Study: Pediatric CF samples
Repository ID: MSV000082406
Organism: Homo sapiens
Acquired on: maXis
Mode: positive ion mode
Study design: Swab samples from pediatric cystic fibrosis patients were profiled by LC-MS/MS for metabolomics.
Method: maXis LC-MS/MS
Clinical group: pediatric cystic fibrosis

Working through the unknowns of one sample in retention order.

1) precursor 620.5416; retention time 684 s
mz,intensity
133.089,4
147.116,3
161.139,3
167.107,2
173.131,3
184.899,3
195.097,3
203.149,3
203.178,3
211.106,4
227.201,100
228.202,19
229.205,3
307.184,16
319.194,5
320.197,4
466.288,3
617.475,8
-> [M+NH4]+ of C35H70O7; a weak lead is CCCCCCCCCCCCCOCCOCCOCCOCCOCCOC(=O)CCCCCCCCCCC or something close to it. Confidence 0.53.
Assigned peaks: m/z 227.201 C14H27O2+
Chance of each structure for C35H70O7 [M+NH4]+: CCCCCCCCCCCCCOCCOCCOCCOCCOCCOC(=O)CCCCCCCCCCC, p=0.53; something else, p=0.47

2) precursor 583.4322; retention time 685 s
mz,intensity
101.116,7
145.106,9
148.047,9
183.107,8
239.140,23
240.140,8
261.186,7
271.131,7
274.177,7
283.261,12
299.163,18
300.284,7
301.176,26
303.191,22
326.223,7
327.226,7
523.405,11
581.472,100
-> Ion formula probably C35H60NaO5+. This ion alone may not settle the call.

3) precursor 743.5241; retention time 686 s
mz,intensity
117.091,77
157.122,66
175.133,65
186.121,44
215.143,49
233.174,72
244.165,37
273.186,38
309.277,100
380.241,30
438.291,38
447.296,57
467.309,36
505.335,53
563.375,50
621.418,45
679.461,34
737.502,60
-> Fragments with one fitting formula: 157.122 C9H17O2+, 117.091 C6H13O2+.

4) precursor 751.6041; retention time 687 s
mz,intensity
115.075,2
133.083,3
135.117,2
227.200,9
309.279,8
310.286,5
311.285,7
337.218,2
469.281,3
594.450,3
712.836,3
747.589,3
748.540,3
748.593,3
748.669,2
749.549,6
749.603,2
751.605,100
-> Fragments with one fitting formula: 135.117 C10H15+.

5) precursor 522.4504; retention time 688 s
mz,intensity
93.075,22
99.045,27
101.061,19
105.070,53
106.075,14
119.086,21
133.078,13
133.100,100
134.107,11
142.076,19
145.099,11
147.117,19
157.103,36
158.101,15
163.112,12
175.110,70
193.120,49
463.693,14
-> Ion formula probably C32H60NO4+. This scan alone may not settle the call.

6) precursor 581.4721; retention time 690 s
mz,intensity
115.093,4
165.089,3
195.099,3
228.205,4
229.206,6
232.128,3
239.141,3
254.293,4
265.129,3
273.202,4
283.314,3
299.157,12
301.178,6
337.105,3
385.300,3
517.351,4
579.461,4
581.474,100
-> Ion formula probably C33H66NaO6+. This ion alone may not settle the call.

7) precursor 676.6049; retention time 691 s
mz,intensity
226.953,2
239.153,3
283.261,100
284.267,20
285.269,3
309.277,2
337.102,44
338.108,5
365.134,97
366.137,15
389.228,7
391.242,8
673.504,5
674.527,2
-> Likely CCCCCCCCCCCCCCCC(=O)OCCOCCOCCOCCOCCOCCCCCCCCCCCCC or a close isomer (C39H78O7, [M+NH4]+).

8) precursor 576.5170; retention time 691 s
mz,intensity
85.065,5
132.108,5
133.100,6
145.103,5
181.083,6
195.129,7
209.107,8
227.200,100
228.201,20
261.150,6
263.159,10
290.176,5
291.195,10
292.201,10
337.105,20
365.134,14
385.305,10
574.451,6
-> [M+NH4]+ of C33H66O6; a weak lead is 2-[2-[2-(2-tridecoxyethoxy)ethoxy]ethoxy]ethyl dodecanoate, CCCCCCCCCCCCCOCCOCCOCCOCCOC(=O)CCCCCCCCCCC or something close to it. Class: Fatty Acyls. This scan alone may not settle the call. Confidence 0.50.
Assigned peaks: m/z 85.065 C5H9O+; m/z 227.200 C14H27O2+
Chance of each structure for C33H66O6 [M+NH4]+: 2-[2-[2-(2-tridecoxyethoxy)ethoxy]ethoxy]ethyl dodecanoate, CCCCCCCCCCCCCOCCOCCOCCOCCOC(=O)CCCCCCCCCCC, p=0.50; something else, p=0.50

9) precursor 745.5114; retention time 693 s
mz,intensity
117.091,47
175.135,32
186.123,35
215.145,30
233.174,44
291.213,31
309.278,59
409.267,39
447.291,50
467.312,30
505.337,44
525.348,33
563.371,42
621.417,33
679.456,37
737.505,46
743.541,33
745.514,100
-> Ion formula probably C42H75NaO7P+. This ion alone may not settle the call.

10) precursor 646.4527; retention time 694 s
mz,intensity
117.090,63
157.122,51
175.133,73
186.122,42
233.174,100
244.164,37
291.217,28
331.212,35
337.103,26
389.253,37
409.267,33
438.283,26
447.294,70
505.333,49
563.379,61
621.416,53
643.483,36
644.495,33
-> Fragments with one fitting formula: 157.122 C9H17O2+.

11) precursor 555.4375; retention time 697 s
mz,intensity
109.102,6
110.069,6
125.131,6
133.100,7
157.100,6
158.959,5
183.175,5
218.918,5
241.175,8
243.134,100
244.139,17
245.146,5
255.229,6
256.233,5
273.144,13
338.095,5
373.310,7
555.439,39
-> Ion formula probably C31H59N2O6+. This scan alone may not settle the call. Confidence 0.79.
Assigned peaks: m/z 125.131 C9H17+; m/z 133.100 C10H13+; m/z 157.100 C12H13+; m/z 183.175 C12H23O+; m/z 243.134 C11H19N2O4+; m/z 273.144 C12H21N2O5+; m/z 555.439 precursor
Chance of each structure for C31H58N2O6 [M+H]+: CCCCCCCCCCCCCCCC(=O)NC(CCC(=O)NCCCCCC(=O)O)C(=O)OC(C)(C)C, p=0.15; CCCCCCCCCCCCCCCC(=O)NC(CCC(=O)NC(CCCC)C(=O)O)C(=O)OC(C)(C)C, p=0.12; something else, p=0.73

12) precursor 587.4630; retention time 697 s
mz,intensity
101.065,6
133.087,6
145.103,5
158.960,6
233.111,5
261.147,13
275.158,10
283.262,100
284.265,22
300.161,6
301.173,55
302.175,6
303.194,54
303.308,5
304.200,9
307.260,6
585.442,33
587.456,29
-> The ion is C37H63O5+. This scan alone may not settle the call. Confidence 0.93.
Assigned peaks: m/z 261.147 C16H21O3+; m/z 283.262 C18H35O2+; m/z 303.194 C19H27O3+

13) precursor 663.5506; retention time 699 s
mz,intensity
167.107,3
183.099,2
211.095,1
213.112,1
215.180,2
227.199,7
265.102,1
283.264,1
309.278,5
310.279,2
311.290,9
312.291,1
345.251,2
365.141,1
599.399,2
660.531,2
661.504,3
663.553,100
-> Ion formula probably C41H75O6+. This scan alone may not settle the call.

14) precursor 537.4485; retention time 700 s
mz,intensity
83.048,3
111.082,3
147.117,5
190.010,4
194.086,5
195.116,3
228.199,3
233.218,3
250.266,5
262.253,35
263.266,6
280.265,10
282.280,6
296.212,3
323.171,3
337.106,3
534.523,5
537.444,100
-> The ion is C31H62NaO5+. This ion alone may not settle the call.

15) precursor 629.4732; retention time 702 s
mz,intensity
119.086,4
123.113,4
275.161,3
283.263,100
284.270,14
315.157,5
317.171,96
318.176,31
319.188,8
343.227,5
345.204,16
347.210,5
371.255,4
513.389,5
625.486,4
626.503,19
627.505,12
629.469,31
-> Ion formula probably C39H65O6+. This scan alone may not settle the call.

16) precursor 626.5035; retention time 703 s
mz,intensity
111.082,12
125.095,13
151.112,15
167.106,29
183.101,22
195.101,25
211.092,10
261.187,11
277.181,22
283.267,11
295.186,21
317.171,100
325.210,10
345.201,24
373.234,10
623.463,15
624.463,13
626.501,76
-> Fragments with one fitting formula: 151.112 C10H15O+.

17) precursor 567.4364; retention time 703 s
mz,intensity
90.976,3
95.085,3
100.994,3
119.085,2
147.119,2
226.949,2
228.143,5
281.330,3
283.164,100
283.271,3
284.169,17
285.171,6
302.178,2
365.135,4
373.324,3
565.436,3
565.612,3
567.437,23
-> Ion formula probably C37H59O4+. This scan alone may not settle the call. Some main peaks are unassigned, so the spectrum may be mixed.

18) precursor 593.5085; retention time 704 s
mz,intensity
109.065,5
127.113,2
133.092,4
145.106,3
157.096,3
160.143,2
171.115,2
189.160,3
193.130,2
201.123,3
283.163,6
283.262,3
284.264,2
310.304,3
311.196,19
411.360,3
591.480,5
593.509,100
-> Ion formula probably C35H70NaO5+. This ion alone may not settle the call.

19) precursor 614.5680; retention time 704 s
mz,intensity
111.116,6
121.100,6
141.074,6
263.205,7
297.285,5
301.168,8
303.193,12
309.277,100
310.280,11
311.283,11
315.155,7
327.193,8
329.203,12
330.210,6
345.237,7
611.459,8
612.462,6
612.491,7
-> Likely formula C37H72O5 ([M+NH4]+, ion C37H76NO5+). This scan alone may not settle the call. Confidence 0.78.
Assigned peaks: m/z 111.116 C8H15+; m/z 121.100 C9H13+; m/z 309.277 C20H37O2+

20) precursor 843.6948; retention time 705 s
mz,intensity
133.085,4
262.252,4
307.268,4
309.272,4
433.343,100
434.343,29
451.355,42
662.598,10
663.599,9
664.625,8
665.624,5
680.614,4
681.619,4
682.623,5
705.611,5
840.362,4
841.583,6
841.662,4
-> Ion formula probably C58H92NaO2+. Confidence 0.85.
Assigned peaks: m/z 433.343 C29H46NaO+; m/z 665.624 C46H81O2+

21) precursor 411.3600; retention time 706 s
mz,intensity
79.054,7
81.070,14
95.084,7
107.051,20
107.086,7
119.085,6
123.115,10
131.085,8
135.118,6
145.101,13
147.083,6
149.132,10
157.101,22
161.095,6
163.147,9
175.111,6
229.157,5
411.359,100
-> The ion is C29H47O+.

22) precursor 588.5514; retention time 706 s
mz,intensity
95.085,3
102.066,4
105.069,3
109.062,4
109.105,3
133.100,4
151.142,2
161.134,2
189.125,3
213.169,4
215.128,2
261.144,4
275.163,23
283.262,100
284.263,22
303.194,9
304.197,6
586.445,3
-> Likely formula C35H70O5 ([M+NH4]+, ion C35H74NO5+). Confidence 0.85.
Assigned peaks: m/z 133.100 C10H13+; m/z 283.262 C18H35O2+
Chance of each structure for C35H70O5 [M+NH4]+: 2-[2-(2-tridecoxyethoxy)ethoxy]ethyl hexadecanoate, CCCCCCCCCCCCCCCC(=O)OCCOCCOCCOCCCCCCCCCCCCC, p=0.52; something else, p=0.48

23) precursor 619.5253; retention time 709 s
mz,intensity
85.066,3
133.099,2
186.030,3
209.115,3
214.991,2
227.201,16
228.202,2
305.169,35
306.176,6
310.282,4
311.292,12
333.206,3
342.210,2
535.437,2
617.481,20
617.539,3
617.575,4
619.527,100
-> Ion formula probably C39H71O5+. This scan alone may not settle the call.

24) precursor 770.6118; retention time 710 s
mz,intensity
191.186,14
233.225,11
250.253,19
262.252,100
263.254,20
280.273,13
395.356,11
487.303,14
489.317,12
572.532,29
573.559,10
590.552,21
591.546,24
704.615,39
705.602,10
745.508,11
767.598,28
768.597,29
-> Likely the lipid HexCer 38:2;O3 (C44H83NO9, [M+H]+). Confidence 0.75.
Assigned peaks: m/z 233.225 C17H29+; m/z 250.253 C17H32N+; m/z 262.252 C18H32N+; m/z 572.532 C42H68+•; m/z 573.559 C39H73O2+; m/z 590.552 C38H72NO3+; m/z 591.546 C42H71O+

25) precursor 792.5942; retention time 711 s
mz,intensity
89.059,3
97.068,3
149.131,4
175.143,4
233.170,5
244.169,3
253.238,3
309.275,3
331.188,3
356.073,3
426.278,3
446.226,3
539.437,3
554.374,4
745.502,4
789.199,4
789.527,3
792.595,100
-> The ion is C44H83NNaO9+. This ion alone may not settle the call.
